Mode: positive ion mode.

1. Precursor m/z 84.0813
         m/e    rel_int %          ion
      53.003           12
      55.055          100 C4H7+ (CH3N lost)
      84.081           37  precursor
ID: Tentative composition C5H10N+. (p = 0.85). Retention 16.4 min.

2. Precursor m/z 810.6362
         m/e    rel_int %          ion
      57.070            3
      60.082            4    C3H10N+
      67.055            8      C5H7+
      69.071            6      C5H9+
      71.086            4     C5H11+
      79.055            4      C6H7+
      81.070           10      C6H9+
      83.086            5     C6H11+
      86.097           23    C5H12N+
      93.070            3
      95.086           11     C7H11+
      97.101            3
     107.086            3
     109.101            4
     116.969            5
     119.085            2
     121.101            3
     125.000            9   C2H6O4P+
     146.982            6
     184.073          100 C5H15NO4P+
     185.077            3
     195.036            4
     264.268           14
     337.273           28
     474.370           12 C26H53NO4P+
     626.578            3
     630.614            3
     669.620            7 C45H81O3+ (C2H8NO4P lost)
ID: Tentative composition C47H89NO7P+. Class: Glycerophospholipids. (p = 0.78). Retention 16.4 min.

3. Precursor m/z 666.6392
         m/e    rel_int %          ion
      55.055            7      C4H7+
      56.050            5     C3H6N+
      57.071            7      C4H9+
      60.045          100    C2H6NO+
      67.055           11      C5H7+
      69.071           15      C5H9+
      71.086            6     C5H11+
      79.055            6      C6H7+
      81.070           13      C6H9+
      82.066            6     C5H8N+
      83.086           13     C6H11+
      92.021            9
      95.086           15     C7H11+
      97.102           11     C7H13+
     109.102            7     C8H13+
     121.102            5     C9H13+
     135.117            5    C10H15+
     252.268            8
     264.268           47
     265.248            9
     270.279            5  C17H36NO+
     282.279           56
     300.290           36 C18H38NO2+
     318.298           11
     630.617           12
     648.628           71
     649.634           10
     666.639           66  precursor
ID: A weak lead: Cer 42:1;O3, C42H83NO4, [M+H]+. (p = 0.54). Retention 16.3 min.

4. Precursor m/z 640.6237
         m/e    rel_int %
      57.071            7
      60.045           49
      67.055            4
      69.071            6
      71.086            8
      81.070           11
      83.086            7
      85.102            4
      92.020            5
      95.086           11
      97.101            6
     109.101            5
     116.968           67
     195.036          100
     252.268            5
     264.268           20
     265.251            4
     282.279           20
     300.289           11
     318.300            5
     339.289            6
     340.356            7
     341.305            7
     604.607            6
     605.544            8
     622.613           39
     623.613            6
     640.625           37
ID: Ion formula C40H82NO4+; adduct and structure open. Retention 16.4 min.

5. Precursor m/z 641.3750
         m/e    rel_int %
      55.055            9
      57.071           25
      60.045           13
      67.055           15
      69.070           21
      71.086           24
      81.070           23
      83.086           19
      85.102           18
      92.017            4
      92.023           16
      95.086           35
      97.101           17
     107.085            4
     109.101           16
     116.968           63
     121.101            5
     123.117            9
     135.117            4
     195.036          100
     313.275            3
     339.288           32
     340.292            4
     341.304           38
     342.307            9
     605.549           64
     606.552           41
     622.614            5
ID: Low-mass fragments fit 123.117 C9H15+, 109.101 C8H13+, 97.101 C7H13+, 95.086 C7H11+, 85.102 C6H13+, 83.086 C6H11+, 81.070 C6H9+, 71.086 C5H11+, 69.070 C5H9+, 67.055 C5H7+, 60.045 C2H6NO+, 57.071 C4H9+, 55.055 C4H7+. Formula: undetermined. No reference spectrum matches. Retention 16.4 min.

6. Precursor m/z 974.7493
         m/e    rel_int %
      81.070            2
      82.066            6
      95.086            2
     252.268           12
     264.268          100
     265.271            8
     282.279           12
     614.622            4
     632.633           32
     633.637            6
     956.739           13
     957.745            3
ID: Ion formula C54H104NO13+; adduct and structure open. Retention 16.3 min.

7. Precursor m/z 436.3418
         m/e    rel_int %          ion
      57.071           11      C4H9+
      71.086           20     C5H11+
      73.029           10    C3H5O2+
      79.062            2
      83.119            2
      89.060            3
      92.018            6
      92.024           17
     100.112            4
     149.023          100    C8H5O3+
     167.034           19    C8H7O4+
     195.036            4
     242.120            3
     279.159            3
     368.336            3
     376.258           12
     433.092            3
ID: Ion C26H46NO4+, likely [M+NH4]+ of C26H42O4; structure open. Class: Benzene and substituted derivatives. (p = 0.89). Retention 16.3 min.
Ranked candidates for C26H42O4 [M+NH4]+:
Dinonyl phthalate, CCCCCCCCCOC(=O)c1ccccc1C(=O)OCCCCCCCCC 0.11
Octyl decyl phthalate, CCCCCCCCCCOC(=O)c1ccccc1C(=O)OCCCCCCCC 0.05
1-O-heptyl 2-O-undecyl benzene-1,2-dicarboxylate, CCCCCCCCCCCOC(=O)c1ccccc1C(=O)OCCCCCCC 0.04
bis(2-ethylheptyl) benzene-1,2-dicarboxylate, CCCCCC(CC)COC(=O)c1ccccc1C(=O)OCC(CC)CCCCC 0.03
something else 0.77

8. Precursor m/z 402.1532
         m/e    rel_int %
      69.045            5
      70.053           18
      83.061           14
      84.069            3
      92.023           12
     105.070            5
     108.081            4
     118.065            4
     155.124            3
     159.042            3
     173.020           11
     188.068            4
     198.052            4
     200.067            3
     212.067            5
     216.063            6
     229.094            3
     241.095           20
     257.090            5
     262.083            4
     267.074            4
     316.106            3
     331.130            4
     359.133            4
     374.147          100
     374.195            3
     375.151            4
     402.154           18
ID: Low-mass fragments fit 105.070 C8H9+, 83.061 C4H7N2+, 69.045 C3H5N2+. Formula: undetermined. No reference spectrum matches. Retention 16.4 min.

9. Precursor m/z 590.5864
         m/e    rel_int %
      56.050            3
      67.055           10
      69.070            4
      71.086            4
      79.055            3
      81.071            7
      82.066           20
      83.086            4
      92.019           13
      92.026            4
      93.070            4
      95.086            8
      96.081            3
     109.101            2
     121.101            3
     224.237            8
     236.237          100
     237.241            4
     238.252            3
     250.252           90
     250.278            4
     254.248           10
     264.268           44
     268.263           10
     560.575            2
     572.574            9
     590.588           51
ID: Tentative composition C39H76NO2+. This scan alone may not settle the call. Retention 16.4 min.

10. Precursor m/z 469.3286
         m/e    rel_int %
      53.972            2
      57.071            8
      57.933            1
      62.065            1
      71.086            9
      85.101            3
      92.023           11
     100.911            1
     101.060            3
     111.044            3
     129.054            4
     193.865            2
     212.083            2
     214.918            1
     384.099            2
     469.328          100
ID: Low-mass fragments fit 111.044 C6H7O2+, 101.060 C5H9O2+, 85.101 C6H13+, 71.086 C5H11+, 57.071 C4H9+. Formula: undetermined. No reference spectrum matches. Retention 16.3 min.

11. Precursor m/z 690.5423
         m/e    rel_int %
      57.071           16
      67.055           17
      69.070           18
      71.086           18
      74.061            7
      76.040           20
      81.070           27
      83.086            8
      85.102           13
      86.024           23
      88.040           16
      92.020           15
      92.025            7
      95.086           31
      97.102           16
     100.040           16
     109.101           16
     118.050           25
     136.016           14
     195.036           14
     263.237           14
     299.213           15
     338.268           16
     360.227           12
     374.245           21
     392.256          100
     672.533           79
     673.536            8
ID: Neutral losses: H2O to 672.533. Low-mass fragments fit 109.101 C8H13+, 100.040 C4H6NO2+, 97.102 C7H13+, 95.086 C7H11+, 88.040 C3H6NO2+, 86.024 C3H4NO2+, 85.102 C6H13+, 83.086 C6H11+, 81.070 C6H9+, 76.040 C2H6NO2+, 71.086 C5H11+, 69.070 C5H9+, 67.055 C5H7+, 57.071 C4H9+. Formula: undetermined. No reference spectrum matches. Retention 16.4 min.

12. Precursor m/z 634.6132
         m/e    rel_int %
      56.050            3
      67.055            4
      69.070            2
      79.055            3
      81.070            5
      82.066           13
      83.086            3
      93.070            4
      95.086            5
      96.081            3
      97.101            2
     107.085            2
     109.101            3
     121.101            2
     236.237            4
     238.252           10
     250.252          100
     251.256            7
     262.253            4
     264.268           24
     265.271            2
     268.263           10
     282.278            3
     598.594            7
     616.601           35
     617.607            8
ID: Ion formula C41H80NO3+; adduct and structure open. Retention 16.3 min.

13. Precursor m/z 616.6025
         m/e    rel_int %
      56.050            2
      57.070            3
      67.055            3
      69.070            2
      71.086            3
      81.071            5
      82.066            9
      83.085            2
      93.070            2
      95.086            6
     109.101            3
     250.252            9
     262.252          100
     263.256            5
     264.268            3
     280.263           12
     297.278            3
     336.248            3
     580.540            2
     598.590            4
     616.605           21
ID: Ion formula C41H78NO2+; adduct and structure open. Retention 16.4 min.

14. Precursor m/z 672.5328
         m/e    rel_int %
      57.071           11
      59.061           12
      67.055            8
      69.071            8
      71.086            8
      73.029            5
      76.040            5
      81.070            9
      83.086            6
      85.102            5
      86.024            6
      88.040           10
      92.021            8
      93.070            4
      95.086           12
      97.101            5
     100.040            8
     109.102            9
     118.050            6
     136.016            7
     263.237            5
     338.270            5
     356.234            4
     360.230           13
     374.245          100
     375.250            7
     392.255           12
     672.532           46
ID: Low-mass fragments fit 118.050 C4H8NO3+, 109.102 C8H13+, 100.040 C4H6NO2+, 97.101 C7H13+, 95.086 C7H11+, 88.040 C3H6NO2+, 86.024 C3H4NO2+, 83.086 C6H11+, 81.070 C6H9+, 71.086 C5H11+, 69.071 C5H9+, 67.055 C5H7+. Formula: undetermined. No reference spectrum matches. Retention 16.4 min.

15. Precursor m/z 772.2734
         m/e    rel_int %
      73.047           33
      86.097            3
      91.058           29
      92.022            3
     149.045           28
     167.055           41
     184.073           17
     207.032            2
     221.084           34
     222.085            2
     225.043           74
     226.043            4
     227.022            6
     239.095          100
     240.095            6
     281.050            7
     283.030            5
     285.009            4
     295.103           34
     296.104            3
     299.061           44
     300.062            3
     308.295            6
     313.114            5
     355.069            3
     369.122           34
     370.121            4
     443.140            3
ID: Likely siloxane background ion. (p = 0.95). Retention 16.3 min.

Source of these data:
Acquired on: Q-Exactive MS
Study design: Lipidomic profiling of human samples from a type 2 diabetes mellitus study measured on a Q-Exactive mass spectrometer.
Run type: pooled QC
Study: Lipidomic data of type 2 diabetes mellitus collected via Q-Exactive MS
